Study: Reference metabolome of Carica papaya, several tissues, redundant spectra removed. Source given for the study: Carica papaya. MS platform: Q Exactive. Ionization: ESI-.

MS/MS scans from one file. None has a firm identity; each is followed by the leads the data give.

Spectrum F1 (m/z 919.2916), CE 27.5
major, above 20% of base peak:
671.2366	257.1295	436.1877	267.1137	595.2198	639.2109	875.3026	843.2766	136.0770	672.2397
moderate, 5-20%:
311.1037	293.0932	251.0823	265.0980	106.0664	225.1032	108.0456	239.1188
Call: Mass differences fit CO2 to 875.3026. Low-mass fragments fit 136.0770 C8H10NO-, 108.0456 C6H6NO-, 106.0664 C7H8N-.

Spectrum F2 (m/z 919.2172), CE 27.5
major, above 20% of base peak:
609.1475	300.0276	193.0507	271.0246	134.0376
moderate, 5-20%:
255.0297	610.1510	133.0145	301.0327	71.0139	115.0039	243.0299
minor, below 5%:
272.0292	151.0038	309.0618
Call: Ion formula probably C41H43O24-. (p = 0.69).
Assigned peaks: 71.0139 C3H3O2- | 115.0039 C4H3O4- | 133.0145 C4H5O5- | 134.0376 C8H6O2-• | 193.0507 C10H9O4- | 243.0299 C13H7O5- | 300.0276 C15H8O7-• | 309.0618 C14H13O8- | 609.1475 C27H29O16-

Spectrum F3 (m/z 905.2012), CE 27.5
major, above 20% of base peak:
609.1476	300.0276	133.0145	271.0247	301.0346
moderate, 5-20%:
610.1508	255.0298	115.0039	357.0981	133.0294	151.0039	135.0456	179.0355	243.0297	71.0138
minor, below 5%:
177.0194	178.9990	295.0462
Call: Low-mass fragments fit 115.0039 C4H3O4-, 71.0138 C3H3O2-.

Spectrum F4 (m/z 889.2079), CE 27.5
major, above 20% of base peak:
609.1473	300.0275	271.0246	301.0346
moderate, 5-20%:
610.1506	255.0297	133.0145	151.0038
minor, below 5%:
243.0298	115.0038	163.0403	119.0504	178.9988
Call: Ion formula probably C40H41O23-. (p = 0.81).
Assigned peaks: 115.0038 C4H3O4- | 133.0145 C4H5O5- | 163.0403 C9H7O3- | 243.0298 C13H7O5- | 300.0275 C15H8O7-• | 301.0346 C15H9O7- | 609.1473 C27H29O16-

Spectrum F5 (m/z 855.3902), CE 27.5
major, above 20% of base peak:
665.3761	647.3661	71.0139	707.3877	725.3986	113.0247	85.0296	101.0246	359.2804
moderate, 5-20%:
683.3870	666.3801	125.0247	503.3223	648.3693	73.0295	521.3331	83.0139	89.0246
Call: Low-mass fragments fit 125.0247 C6H5O3-, 113.0247 C5H5O3-, 101.0246 C4H5O3-, 89.0246 C3H5O3-, 85.0296 C4H5O2-, 83.0139 C4H3O2-, 73.0295 C3H5O2-, 71.0139 C3H3O2-.

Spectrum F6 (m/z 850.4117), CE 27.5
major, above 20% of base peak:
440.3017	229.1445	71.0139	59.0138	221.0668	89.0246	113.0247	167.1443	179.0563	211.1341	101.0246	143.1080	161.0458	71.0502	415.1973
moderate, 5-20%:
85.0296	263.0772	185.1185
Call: Low-mass fragments fit 143.1080 C8H15O2-, 113.0247 C5H5O3-, 101.0246 C4H5O3-, 89.0246 C3H5O3-, 85.0296 C4H5O2-, 71.0139 C3H3O2-, 59.0138 C2H3O2-.

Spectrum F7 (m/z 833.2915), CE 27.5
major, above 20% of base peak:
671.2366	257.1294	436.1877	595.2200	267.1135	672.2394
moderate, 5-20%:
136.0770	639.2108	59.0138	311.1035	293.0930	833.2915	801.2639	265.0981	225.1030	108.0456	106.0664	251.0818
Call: Low-mass fragments fit 136.0770 C8H10NO-, 106.0664 C7H8N-, 59.0138 C2H3O2-.

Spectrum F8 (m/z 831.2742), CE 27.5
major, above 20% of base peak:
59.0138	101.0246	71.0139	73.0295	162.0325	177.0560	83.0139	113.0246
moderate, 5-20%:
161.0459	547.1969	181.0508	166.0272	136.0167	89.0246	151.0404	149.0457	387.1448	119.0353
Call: Low-mass fragments fit 113.0246 C5H5O3-, 101.0246 C4H5O3-, 89.0246 C3H5O3-, 83.0139 C4H3O2-, 73.0295 C3H5O2-, 71.0139 C3H3O2-, 59.0138 C2H3O2-.

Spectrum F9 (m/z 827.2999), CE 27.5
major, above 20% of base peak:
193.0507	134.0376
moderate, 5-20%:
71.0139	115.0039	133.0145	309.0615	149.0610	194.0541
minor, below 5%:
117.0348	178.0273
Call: Low-mass fragments fit 115.0039 C4H3O4-, 71.0139 C3H3O2-.

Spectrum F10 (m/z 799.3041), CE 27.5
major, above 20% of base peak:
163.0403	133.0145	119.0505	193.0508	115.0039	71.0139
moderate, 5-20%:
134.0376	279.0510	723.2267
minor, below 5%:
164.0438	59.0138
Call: Ion formula probably C37H51O19-. (p = 0.68).
Assigned peaks: 59.0138 C2H3O2- | 71.0139 C3H3O2- | 115.0039 C4H3O4- | 119.0505 C8H7O- | 133.0145 C4H5O5- | 134.0376 C8H6O2-• | 163.0403 C9H7O3- | 193.0508 C10H9O4- | 279.0510 C13H11O7-

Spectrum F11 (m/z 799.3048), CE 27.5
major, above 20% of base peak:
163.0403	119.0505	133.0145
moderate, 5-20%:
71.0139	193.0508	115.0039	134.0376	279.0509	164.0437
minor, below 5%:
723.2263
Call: Ion formula probably C37H51O19-. (p = 0.68).
Assigned peaks: 71.0139 C3H3O2- | 115.0039 C4H3O4- | 119.0505 C8H7O- | 133.0145 C4H5O5- | 163.0403 C9H7O3- | 193.0508 C10H9O4- | 279.0509 C13H11O7-

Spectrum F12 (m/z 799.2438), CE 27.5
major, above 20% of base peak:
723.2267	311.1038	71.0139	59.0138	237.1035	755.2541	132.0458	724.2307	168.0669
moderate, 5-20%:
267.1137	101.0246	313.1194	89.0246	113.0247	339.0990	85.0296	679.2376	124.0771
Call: Mass differences fit CO2 to 755.2541. Low-mass fragments fit 168.0669 C8H10NO3-, 124.0771 C7H10NO-, 113.0247 C5H5O3-, 101.0246 C4H5O3-, 89.0246 C3H5O3-, 85.0296 C4H5O2-, 71.0139 C3H3O2-, 59.0138 C2H3O2-.

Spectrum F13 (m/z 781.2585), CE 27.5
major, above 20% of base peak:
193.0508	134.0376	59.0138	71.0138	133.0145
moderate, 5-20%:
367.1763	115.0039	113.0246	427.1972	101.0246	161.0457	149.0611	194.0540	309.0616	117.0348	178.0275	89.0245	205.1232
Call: Low-mass fragments fit 115.0039 C4H3O4-, 113.0246 C5H5O3-, 101.0246 C4H5O3-, 89.0245 C3H5O3-, 71.0138 C3H3O2-, 59.0138 C2H3O2-.

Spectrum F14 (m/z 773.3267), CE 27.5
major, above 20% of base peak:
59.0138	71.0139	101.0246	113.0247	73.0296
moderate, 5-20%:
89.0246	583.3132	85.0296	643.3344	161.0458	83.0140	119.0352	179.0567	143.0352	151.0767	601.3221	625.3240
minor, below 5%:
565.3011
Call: C36H53O18-; most likely C35H52O16 as [M+HCOO]-. No structure assigned. Class: Steroids and steroid derivatives. (p = 0.75).
Assigned peaks: 59.0138 C2H3O2- | 71.0139 C3H3O2- | 73.0296 C3H5O2- | 83.0140 C4H3O2- | 85.0296 C4H5O2- | 89.0246 C3H5O3- | 101.0246 C4H5O3- | 113.0247 C5H5O3- | 119.0352 C4H7O4- | 143.0352 C6H7O4- | 151.0767 C9H11O2- | 161.0458 C6H9O5- | 179.0567 C6H11O6- | 565.3011 C30H45O10- | 583.3132 C30H47O11- | 601.3221 C30H49O12- | 625.3240 C32H49O12- | 643.3344 C32H51O13-

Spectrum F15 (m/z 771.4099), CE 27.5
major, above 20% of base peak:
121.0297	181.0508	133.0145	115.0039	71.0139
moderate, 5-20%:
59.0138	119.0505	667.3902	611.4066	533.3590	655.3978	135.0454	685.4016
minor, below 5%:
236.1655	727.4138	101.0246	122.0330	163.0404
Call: Low-mass fragments fit 115.0039 C4H3O4-, 71.0139 C3H3O2-, 59.0138 C2H3O2-.
